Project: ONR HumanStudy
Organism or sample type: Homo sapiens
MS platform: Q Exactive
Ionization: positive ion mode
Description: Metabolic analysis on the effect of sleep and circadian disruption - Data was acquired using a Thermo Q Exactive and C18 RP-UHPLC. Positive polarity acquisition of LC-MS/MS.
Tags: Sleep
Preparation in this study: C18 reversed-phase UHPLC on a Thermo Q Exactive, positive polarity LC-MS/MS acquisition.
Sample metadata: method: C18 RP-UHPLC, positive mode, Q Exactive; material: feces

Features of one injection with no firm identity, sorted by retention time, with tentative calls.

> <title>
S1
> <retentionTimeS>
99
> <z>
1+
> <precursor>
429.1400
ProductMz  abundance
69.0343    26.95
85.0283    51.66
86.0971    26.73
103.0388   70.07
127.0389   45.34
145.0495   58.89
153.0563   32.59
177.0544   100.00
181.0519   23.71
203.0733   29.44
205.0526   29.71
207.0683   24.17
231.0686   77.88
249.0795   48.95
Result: Mass differences fit C6H12O6 to 249.0795. By mass alone: 103.0388 C4H7O3+, 86.0971 C5H12N+, 85.0283 C4H5O2+. Possible markers: 86.0971 (leucine or isoleucine immonium). Formula candidates: C20H21N4O7+ 0.13.

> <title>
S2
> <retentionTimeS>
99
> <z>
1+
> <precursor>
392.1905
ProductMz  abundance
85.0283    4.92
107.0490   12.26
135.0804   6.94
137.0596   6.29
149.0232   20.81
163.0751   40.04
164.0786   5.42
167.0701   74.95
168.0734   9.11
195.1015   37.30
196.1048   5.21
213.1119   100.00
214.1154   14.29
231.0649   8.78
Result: Tentatively Dihydrosyringin, COc1cc(CCCO)cc(OC)c1OC1OC(CO)C(O)C(O)C1O or a related isomer (C17H26O9, [M+NH4]+). Class: Organooxygen compounds.
Possible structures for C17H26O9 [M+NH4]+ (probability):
  0.62 Dihydrosyringin, COc1cc(CCCO)cc(OC)c1OC1OC(CO)C(O)C(O)C1O
  0.38 other
Annotated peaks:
  85.0283: C4H5O2+
  107.0490: C7H7O+
  137.0596: C8H9O2+
  149.0232: C8H5O3+
  163.0751: C10H11O2+
  167.0701: C9H11O3+
  195.1015: C11H15O3+
  213.1119: C11H17O4+

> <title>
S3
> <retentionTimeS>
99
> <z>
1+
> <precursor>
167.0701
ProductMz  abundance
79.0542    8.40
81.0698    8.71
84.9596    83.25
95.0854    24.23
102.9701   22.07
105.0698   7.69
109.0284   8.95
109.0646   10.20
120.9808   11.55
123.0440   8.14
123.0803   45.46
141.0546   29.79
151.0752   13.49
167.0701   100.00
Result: The ion is C9H11O3+. Possibly formed in the source.
Annotated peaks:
  79.0542: C6H7+ (C3H4O3 lost)
  81.0698: C6H9+ (C3H2O3 lost)
  95.0854: C7H11+ (C2O3 lost)
  105.0698: C8H9+ (CH2O3 lost)
  109.0284: C6H5O2+ (C3H6O lost)
  109.0646: C7H9O+ (C2H2O2 lost)
  123.0440: C7H7O2+ (C2H4O lost)
  141.0546: C7H9O3+ (C2H2 lost)
  167.0701: C9H11O3+ (precursor)

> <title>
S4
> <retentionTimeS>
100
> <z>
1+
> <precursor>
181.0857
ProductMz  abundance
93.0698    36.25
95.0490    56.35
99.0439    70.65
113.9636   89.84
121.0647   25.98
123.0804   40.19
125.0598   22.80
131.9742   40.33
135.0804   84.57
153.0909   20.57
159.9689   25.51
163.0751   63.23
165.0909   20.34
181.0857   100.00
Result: The ion is C10H13O3+.
Annotated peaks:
  93.0698: C7H9+ (C3H4O3 lost)
  95.0490: C6H7O+ (C4H6O2 lost)
  99.0439: C5H7O2+ (C5H6O lost)
  121.0647: C8H9O+ (C2H4O2 lost)
  125.0598: C7H9O2+ (C3H4O lost)
  163.0751: C10H11O2+ (H2O lost)
  181.0857: C10H13O3+ (precursor)

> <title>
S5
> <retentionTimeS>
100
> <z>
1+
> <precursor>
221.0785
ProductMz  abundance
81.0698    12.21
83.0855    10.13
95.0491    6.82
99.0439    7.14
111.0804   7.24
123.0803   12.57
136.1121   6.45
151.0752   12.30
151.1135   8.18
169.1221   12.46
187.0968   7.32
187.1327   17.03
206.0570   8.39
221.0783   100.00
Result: The ion is C10H14NaO4+. This scan alone may not settle the call.

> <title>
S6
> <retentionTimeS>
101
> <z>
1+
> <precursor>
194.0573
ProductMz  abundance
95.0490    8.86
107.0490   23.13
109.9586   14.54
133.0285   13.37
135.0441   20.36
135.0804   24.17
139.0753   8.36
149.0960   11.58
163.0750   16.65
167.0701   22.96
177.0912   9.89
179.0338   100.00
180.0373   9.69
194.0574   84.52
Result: Likely calcium adduct ion: CaC5H13N3ONa+.

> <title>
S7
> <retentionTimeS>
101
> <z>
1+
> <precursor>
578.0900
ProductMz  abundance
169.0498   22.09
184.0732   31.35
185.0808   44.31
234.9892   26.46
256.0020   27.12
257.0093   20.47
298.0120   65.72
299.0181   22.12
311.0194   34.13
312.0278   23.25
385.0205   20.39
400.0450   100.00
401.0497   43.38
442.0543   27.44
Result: Formula candidates: C28H20NO13+ 0.17.

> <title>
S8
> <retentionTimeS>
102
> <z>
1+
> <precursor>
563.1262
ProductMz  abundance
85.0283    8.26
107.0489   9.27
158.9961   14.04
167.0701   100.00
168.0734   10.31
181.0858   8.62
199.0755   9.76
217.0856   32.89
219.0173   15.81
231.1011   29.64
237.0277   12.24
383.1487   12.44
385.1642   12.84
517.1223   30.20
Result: Mass differences fit CH2O2 to 517.1223. By mass alone: 85.0283 C4H5O2+.

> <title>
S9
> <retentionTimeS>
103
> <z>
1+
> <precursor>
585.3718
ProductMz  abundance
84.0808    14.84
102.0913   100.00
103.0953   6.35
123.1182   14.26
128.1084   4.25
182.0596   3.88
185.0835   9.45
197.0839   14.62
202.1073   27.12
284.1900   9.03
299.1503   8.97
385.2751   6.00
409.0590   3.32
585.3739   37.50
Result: Ion formula probably C30H53N2O9+.
Possible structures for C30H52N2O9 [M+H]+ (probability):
  0.10 CC1(C)CC(OC(=O)CCC(=O)OC2CC(C)(C)N(CCOC(=O)CCC(=O)O)C(C)(C)C2)CC(C)(C)N1CCO (in silico)
  0.90 other
Annotated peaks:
  84.0808: C5H10N+
  102.0913: C5H12NO+
  202.1073: C9H16NO4+
  299.1503: C15H23O6+
  585.3739: C30H53N2O9+ (precursor)

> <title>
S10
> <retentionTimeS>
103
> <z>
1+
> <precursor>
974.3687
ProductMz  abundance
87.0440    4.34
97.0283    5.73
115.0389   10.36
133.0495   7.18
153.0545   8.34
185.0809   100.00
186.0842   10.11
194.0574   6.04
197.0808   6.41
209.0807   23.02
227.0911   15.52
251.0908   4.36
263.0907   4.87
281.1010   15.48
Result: Ion formula probably C40H64NO26+.
Annotated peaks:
  87.0440: C4H7O2+
  97.0283: C5H5O2+
  115.0389: C5H7O3+
  133.0495: C5H9O4+
  153.0545: C8H9O3+
  185.0809: C9H13O4+
  197.0808: C10H13O4+
  209.0807: C11H13O4+
  227.0911: C11H15O5+
  251.0908: C13H15O5+
  263.0907: C14H15O5+
  281.1010: C14H17O6+

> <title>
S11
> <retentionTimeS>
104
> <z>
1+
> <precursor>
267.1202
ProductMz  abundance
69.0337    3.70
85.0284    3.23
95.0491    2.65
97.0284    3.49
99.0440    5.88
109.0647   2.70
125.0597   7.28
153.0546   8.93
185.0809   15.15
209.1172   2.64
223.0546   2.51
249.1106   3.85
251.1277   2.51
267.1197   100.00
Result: Ion C12H20NaO5+, likely [M+Na]+ of C12H20O5; structure open. This scan alone may not settle the call.
Annotated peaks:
  69.0337: C4H5O+
  85.0284: C4H5O2+
  95.0491: C6H7O+
  97.0284: C5H5O2+
  99.0440: C5H7O2+
  109.0647: C7H9O+
  125.0597: C7H9O2+
  153.0546: C8H9O3+
  185.0809: C9H13O4+ (C3H7NaO lost)
  209.1172: C12H17O3+ (H3NaO2 lost)
  249.1106: C12H18NaO4+ (H2O lost)
  267.1197: C12H20NaO5+ (precursor)

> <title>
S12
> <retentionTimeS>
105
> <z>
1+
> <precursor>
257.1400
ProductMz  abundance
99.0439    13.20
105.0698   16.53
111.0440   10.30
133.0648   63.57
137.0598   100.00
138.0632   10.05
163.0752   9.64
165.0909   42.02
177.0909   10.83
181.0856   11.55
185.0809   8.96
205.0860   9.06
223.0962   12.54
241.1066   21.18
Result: Tentatively 2-[4-(3-Hydroxypropyl)-2-methoxyphenoxy]-1,3-propanediol, COc1cc(CCCO)ccc1OC(CO)CO (C13H20O5, [M+H]+).
Possible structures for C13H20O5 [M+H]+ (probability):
  0.58 2-[4-(3-Hydroxypropyl)-2-methoxyphenoxy]-1,3-propanediol, COc1cc(CCCO)ccc1OC(CO)CO
  0.42 other
Annotated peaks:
  99.0439: C5H7O2+
  105.0698: C8H9+
  111.0440: C6H7O2+
  133.0648: C9H9O+
  137.0598: C8H9O2+
  163.0752: C10H11O2+ (C3H10O3 lost)
  165.0909: C10H13O2+ (C3H8O3 lost)
  177.0909: C11H13O2+ (C2H8O3 lost)
  181.0856: C10H13O3+ (C3H8O2 lost)
  185.0809: C9H13O4+ (C4H8O lost)
  205.0860: C12H13O3+ (CH8O2 lost)
  223.0962: C12H15O4+ (CH6O lost)
  241.1066: C12H17O5+ (CH4 lost)

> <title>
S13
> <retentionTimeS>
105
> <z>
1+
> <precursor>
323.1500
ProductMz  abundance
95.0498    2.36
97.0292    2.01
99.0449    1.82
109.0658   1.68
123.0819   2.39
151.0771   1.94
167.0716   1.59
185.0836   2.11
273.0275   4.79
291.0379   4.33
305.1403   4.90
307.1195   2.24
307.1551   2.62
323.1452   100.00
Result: Mass differences fit H2O to 305.1403. By mass alone: 109.0658 C7H9O+, 99.0449 C5H7O2+.

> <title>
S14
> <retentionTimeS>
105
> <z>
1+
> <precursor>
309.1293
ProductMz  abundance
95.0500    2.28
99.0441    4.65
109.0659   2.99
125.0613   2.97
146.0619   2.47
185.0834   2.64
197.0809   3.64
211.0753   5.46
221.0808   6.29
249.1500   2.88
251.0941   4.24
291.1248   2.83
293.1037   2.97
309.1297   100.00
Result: The ion is C14H22NaO6+. This ion alone may not settle the call.

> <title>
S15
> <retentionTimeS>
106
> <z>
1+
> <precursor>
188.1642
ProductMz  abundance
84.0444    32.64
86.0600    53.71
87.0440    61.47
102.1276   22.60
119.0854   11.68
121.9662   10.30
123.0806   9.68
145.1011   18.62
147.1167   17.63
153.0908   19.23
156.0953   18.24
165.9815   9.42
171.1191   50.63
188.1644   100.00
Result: The ion is C10H22NO2+. This scan alone may not settle the call.

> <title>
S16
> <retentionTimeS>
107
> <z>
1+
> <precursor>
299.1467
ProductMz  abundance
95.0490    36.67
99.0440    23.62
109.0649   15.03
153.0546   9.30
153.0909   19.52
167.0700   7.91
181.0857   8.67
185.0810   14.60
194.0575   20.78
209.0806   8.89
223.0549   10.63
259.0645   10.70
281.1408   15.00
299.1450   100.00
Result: Unassigned.

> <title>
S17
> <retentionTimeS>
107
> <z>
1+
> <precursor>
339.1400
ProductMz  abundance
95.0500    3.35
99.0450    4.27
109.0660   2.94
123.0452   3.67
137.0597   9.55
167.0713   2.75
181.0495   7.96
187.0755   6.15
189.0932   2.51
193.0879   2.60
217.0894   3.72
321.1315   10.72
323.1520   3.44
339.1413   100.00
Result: Mass differences fit H2O to 321.1315. By mass alone: 109.0660 C7H9O+, 99.0450 C5H7O2+, 95.0500 C6H7O+.

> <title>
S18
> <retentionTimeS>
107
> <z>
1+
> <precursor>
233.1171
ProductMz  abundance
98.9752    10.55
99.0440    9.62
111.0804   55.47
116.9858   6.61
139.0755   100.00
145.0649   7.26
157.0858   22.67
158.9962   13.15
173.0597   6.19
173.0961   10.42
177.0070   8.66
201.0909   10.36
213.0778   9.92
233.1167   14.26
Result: Ion formula probably C14H17O3+.
Annotated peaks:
  99.0440: C5H7O2+
  111.0804: C7H11O+
  139.0755: C8H11O2+ (C6H6O lost)
  145.0649: C10H9O+ (C4H8O2 lost)
  157.0858: C8H13O3+ (C6H4 lost)
  173.0597: C11H9O2+ (C3H8O lost)
  173.0961: C12H13O+ (C2H4O2 lost)
  201.0909: C13H13O2+ (CH4O lost)
  233.1167: C14H17O3+ (precursor)

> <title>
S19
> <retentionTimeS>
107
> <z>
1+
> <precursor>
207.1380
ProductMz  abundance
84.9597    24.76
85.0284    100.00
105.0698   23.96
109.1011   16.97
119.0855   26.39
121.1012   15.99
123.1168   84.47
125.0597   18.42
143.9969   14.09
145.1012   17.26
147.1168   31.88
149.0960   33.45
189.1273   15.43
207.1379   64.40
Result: Ion C13H19O2+, likely [M+H]+ of C13H18O2; structure open.
Annotated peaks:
  85.0284: C4H5O2+
  105.0698: C8H9+
  109.1011: C8H13+ (C5H6O2 lost)
  119.0855: C9H11+ (C4H8O2 lost)
  123.1168: C9H15+ (C4H4O2 lost)
  125.0597: C7H9O2+ (C6H10 lost)
  145.1012: C11H13+ (C2H6O2 lost)
  147.1168: C11H15+ (C2H4O2 lost)
  149.0960: C10H13O+ (C3H6O lost)
  189.1273: C13H17O+ (H2O lost)
  207.1379: C13H19O2+ (precursor)

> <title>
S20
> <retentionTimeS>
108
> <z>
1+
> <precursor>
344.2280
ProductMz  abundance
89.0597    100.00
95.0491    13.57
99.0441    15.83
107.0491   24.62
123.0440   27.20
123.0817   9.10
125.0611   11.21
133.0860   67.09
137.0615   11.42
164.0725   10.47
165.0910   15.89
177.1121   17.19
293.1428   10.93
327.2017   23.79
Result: Tentatively heptaethylene glycol, OCCOCCOCCOCCOCCOCCOCCO (C14H30O8, [M+NH4]+).
Possible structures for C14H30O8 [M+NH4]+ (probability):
  0.61 heptaethylene glycol, OCCOCCOCCOCCOCCOCCOCCO
  0.39 other
Annotated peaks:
  89.0597: C4H9O2+
  95.0491: C6H7O+
  99.0441: C5H7O2+
  107.0491: C7H7O+
  123.0440: C7H7O2+
  125.0611: C7H9O2+
  133.0860: C6H13O3+
  165.0910: C10H13O2+
  177.1121: C8H17O4+
  327.2017: C14H31O8+ (NH3 lost)

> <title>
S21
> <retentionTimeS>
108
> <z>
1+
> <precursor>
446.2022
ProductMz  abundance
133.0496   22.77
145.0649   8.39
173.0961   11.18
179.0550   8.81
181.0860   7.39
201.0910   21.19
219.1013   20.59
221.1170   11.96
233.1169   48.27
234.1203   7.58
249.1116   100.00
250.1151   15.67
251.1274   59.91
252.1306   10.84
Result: Ion C20H32NO10+, likely [M+NH4]+ of C20H28O10; structure open.
Annotated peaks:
  133.0496: C5H9O4+
  145.0649: C10H9O+
  173.0961: C12H13O+
  179.0550: C6H11O6+
  181.0860: C10H13O3+
  201.0910: C13H13O2+
  219.1013: C13H15O3+
  221.1170: C13H17O3+
  233.1169: C14H17O3+
  249.1116: C14H17O4+
  251.1274: C14H19O4+

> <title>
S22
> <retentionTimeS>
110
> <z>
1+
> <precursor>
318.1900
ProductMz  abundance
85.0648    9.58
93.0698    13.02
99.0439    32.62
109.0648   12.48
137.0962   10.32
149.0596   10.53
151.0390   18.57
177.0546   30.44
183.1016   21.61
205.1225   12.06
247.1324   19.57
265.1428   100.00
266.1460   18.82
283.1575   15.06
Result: Likely calcium adduct ion: CaC15H34O2S+.

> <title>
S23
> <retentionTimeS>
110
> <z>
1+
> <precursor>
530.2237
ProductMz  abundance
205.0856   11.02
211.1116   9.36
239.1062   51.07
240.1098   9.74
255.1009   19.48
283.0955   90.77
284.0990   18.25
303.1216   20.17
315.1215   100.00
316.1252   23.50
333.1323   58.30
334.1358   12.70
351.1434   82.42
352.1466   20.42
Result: Ion formula probably C24H36NO12+.
Annotated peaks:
  205.0856: C12H13O3+
  211.1116: C15H15O+
  239.1062: C16H15O2+
  255.1009: C16H15O3+
  283.0955: C17H15O4+
  303.1216: C17H19O5+
  333.1323: C18H21O6+
  351.1434: C18H23O7+

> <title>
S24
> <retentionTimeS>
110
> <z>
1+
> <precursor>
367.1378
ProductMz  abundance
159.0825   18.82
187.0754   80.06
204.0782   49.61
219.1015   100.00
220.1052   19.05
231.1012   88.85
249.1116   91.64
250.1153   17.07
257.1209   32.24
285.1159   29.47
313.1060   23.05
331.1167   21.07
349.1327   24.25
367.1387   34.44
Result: Ion C18H23O8+, likely [M+H]+ of C18H22O8; structure open.
Annotated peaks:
  187.0754: C12H11O2+
  219.1015: C13H15O3+
  231.1012: C14H15O3+
  249.1116: C14H17O4+
  313.1060: C18H17O5+ (3 H2O lost)
  331.1167: C18H19O6+ (2 H2O lost)
  367.1387: C18H23O8+ (precursor)

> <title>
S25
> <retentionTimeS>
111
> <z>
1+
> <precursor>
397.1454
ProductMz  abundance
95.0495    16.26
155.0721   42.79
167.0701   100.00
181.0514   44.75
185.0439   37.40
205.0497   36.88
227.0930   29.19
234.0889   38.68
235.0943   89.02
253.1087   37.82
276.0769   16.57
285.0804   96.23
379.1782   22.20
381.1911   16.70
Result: Mass differences fit C6H10O5 to 235.0943.

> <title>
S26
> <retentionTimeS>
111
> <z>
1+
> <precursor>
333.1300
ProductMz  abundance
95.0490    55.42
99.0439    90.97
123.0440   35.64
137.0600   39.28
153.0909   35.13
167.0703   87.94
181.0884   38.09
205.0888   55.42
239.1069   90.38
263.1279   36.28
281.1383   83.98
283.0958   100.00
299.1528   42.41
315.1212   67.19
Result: The ion at 167.0703 would be the monomer if this is a proton-bound dimer. Mass differences fit H2O to 315.1212.

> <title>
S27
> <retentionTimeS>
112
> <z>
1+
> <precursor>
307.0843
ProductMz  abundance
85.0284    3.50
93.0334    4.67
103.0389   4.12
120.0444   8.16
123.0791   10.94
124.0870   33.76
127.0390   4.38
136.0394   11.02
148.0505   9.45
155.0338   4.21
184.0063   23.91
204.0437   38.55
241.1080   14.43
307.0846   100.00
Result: [M+H]+ of C13H14N4O3S, probably Cc1cc(C)nc(NS(=O)(=O)c2ccc(NC=O)cc2)n1. Class: Benzene and substituted derivatives.
Possible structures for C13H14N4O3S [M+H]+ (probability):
  0.72 Cc1cc(C)nc(NS(=O)(=O)c2ccc(NC=O)cc2)n1
  0.28 other
Annotated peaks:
  85.0284: C4H5O2+
  93.0334: C6H5O+
  103.0389: C4H7O3+
  120.0444: C7H6NO+ (*c1ccc(NC=O)cc1)
  124.0870: C6H10N3+ (*Nc1nc(C)cc(C)n1)
  127.0390: C6H7O3+
  136.0394: C7H6NO2+
  148.0505: C7H6N3O+
  184.0063: C7H6NO3S+ (*S(=O)(=O)c1ccc(NC=O)cc1)
  204.0437: C6H10N3O3S+
  241.1080: C13H13N4O+ (H2O2S lost)
  307.0846: C13H15N4O3S+ (precursor)

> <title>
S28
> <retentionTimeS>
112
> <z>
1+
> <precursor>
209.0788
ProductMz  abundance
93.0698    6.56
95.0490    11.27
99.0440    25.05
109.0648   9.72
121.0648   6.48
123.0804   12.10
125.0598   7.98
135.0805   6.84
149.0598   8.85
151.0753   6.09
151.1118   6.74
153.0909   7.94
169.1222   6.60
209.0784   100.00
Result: By mass alone: 93.0698 C7H9+. Formula candidates: C11H13O4+ 0.20.

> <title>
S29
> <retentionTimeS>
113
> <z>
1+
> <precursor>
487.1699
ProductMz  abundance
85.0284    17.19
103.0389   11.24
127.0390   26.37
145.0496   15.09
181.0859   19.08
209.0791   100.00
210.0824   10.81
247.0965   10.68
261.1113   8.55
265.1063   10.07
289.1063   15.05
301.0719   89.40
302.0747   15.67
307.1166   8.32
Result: By mass alone: 103.0389 C4H7O3+, 85.0284 C4H5O2+.
